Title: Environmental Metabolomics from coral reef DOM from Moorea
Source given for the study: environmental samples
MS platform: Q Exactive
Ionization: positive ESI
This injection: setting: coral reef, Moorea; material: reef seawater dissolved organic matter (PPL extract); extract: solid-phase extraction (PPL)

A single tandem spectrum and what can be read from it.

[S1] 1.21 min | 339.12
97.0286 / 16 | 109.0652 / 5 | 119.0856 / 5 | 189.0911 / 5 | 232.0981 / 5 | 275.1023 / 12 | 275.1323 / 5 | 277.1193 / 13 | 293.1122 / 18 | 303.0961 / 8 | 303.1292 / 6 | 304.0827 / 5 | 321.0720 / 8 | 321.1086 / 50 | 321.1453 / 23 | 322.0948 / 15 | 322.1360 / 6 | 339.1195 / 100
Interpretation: By mass alone: 119.0856 C9H11+, 109.0652 C7H9O+, 97.0286 C5H5O2+.
